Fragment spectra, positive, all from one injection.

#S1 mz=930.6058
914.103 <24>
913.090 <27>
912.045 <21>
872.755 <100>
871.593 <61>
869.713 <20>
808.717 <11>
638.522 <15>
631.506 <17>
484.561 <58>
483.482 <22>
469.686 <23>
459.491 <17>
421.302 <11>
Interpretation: Tentative composition C49H89NO13P+. Some main peaks are unassigned, so the spectrum may be mixed. RT 3042 s.

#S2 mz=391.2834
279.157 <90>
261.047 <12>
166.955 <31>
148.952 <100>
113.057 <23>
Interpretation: C24H39O4+; most likely C24H38O4 as [M+H]+. No structure assigned. Some main peaks are unassigned, so the spectrum may be mixed. RT 3055 s.

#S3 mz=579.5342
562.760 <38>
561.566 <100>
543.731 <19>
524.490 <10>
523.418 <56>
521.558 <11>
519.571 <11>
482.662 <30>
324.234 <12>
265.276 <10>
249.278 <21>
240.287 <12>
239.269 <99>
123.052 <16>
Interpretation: Ion formula C37H71O4+; adduct and structure open. A better scan would help confirm this. Some main peaks are unassigned, so the spectrum may be mixed. RT 3069 s.

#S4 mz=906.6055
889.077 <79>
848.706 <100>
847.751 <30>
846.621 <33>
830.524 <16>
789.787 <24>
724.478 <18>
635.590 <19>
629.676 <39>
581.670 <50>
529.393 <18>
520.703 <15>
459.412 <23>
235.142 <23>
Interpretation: Tentative composition C47H89NO13P+. Some main peaks are unassigned, so the spectrum may be mixed. RT 3078 s.

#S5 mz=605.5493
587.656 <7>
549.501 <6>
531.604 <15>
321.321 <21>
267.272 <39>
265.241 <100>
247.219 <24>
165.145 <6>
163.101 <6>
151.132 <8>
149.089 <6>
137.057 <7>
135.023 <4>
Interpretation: Ion formula C39H73O4+; adduct and structure open. A better scan would help confirm this. Some main peaks are unassigned, so the spectrum may be mixed. RT 3087 s.

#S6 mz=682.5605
520.509 <4> = C34H66NO2+
504.514 <5> = C34H66NO+
282.279 <12> = C18H36NO+
264.268 <100> = C18H34N+
252.269 <12> = C17H34N+
Interpretation: Tentatively the lipid HexCer 34:1;O2 (C40H77NO8, [M+H-H2O]+). (p = 0.53). RT 3102 s.

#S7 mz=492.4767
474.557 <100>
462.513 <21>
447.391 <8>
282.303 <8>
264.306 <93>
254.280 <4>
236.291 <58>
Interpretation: Ion formula C32H62NO2+; adduct and structure open. A better scan would help confirm this. Some main peaks are unassigned, so the spectrum may be mixed. RT 3103 s.

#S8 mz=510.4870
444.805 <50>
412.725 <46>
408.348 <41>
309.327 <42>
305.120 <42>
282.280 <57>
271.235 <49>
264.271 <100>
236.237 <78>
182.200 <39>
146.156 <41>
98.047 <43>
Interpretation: Tentative composition C32H64NO3+. RT 3106 s.

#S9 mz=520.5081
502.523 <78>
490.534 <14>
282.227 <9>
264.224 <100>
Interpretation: Ion formula C34H66NO2+; adduct and structure open. A better scan would help confirm this. Some main peaks are unassigned, so the spectrum may be mixed. RT 3113 s.

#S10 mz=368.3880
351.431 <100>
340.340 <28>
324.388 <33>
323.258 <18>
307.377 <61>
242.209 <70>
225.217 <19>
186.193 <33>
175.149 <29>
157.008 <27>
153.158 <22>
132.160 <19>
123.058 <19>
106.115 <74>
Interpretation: Tentative composition C24H50NO+. Some main peaks are unassigned, so the spectrum may be mixed. RT 3125 s.

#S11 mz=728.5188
728.519 <46> = C38H76NNaO8P+ precursor
669.446 <75> = C35H67NaO8P+ (C3H9N lost)
545.454 <97>
523.472 <57>
184.073 <22>
146.982 <100> = C2H5NaO4P+
Interpretation: C38H76NNaO8P+; most likely C38H76NO8P as [M+Na]+. No structure assigned. Likely class: Glycerophospholipids. (p = 0.90). RT 3126 s.

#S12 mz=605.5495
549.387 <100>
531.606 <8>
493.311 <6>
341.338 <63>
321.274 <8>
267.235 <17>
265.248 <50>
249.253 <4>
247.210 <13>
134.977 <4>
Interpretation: Tentative composition C39H73O4+. Some main peaks are unassigned, so the spectrum may be mixed. RT 3153 s.

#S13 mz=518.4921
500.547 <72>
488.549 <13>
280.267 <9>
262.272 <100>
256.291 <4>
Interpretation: Ion formula C34H64NO2+; adduct and structure open. A better scan would help confirm this. Some main peaks are unassigned, so the spectrum may be mixed. RT 3155 s.

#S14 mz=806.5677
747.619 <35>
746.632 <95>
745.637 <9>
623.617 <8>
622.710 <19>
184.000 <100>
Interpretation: Tentative composition C46H81NO8P+. A better scan would help confirm this. Some main peaks are unassigned, so the spectrum may be mixed. RT 3215 s.

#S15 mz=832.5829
773.574 <100> = C46H80NO6P+•
772.610 <20>
649.564 <23>
648.629 <5>
184.015 <72> = C7H7NO3P+
Interpretation: Tentatively the lipid PC 40:7 (C48H82NO8P, [M+H]+). A better scan would help confirm this. (p = 0.69). RT 3244 s.

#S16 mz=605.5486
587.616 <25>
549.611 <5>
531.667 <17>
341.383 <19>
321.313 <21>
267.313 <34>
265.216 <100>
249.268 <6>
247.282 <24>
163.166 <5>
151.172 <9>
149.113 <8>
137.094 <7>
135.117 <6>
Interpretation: Tentative composition C39H73O4+. RT 3285 s.

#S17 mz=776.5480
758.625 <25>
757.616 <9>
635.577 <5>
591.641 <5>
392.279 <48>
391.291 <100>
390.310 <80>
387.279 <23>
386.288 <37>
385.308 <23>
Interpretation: Tentative composition C45H77NO7P+. What was isolated is the M+2 isotope of that ion. RT 3295 s.

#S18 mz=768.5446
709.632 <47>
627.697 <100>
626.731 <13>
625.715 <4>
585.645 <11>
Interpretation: Tentative composition C43H77NO8P+. What was isolated is the M+2 isotope of that ion. RT 3296 s.

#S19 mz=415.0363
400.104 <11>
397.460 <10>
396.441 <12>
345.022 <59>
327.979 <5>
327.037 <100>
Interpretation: Likely inorganic or metal-containing ion. A better scan would help confirm this. (p = 0.78). RT 3301 s.

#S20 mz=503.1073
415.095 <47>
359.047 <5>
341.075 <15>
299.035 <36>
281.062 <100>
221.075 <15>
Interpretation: Likely siloxane background ion. A better scan would help confirm this. (p = 0.93). RT 3304 s.

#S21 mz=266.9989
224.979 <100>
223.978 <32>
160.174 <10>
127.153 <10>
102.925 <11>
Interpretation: Likely inorganic or metal-containing ion. (p = 0.65). RT 3305 s.

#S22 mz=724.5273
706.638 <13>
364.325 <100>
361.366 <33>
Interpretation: Ion formula C41H75NO7P+; adduct and structure open. A better scan would help confirm this. (p = 0.98). RT 3307 s.

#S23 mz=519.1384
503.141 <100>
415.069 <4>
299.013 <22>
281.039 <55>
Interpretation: Likely siloxane background ion. A better scan would help confirm this. (p = 0.93). RT 3309 s.

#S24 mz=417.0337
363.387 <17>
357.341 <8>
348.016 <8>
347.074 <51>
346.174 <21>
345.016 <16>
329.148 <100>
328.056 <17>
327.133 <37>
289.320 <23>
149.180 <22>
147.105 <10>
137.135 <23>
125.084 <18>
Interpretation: Likely inorganic or metal-containing ion. A better scan would help confirm this. (p = 0.78). RT 3309 s.

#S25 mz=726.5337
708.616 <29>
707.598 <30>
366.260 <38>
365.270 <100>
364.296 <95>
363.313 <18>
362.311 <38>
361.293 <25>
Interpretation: Tentative composition C41H75NO7P+. What was isolated is the M+2 isotope of that ion. (p = 0.77). RT 3312 s.

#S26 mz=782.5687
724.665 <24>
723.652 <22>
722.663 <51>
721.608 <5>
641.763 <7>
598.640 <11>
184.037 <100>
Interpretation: C44H81NO8P+; most likely C44H80NO8P as [M+H]+. No structure assigned. Some main peaks are unassigned, so the spectrum may be mixed. RT 3313 s.

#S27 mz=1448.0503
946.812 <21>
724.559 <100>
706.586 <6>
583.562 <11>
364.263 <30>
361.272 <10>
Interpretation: Ion formula C82H149N2O14P2+; adduct and structure open. This ion alone may not settle the call. Some main peaks are unassigned, so the spectrum may be mixed. RT 3318 s.

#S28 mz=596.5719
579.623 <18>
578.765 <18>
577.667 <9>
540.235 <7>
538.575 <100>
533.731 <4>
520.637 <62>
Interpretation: Likely inorganic or metal-containing ion. (p = 0.65). RT 3329 s.

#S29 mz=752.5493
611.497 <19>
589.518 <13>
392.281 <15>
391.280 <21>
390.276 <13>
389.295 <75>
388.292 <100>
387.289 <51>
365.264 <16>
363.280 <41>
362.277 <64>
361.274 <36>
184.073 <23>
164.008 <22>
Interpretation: Tentative composition C43H77NO7P+. Likely class: Glycerophospholipids. What was isolated is the M+2 isotope of that ion. (p = 0.86). RT 3331 s.

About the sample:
Organism or sample type: Homo sapiens
Mass spectrometer: LTQ Orbitrap Velos
Preparation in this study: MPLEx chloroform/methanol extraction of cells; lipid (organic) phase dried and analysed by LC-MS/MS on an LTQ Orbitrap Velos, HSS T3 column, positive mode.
Material: primary lung fibroblasts
Treatment: icMERS-CoV infection
Method: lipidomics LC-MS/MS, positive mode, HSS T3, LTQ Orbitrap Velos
Time: 48 h
Dataset: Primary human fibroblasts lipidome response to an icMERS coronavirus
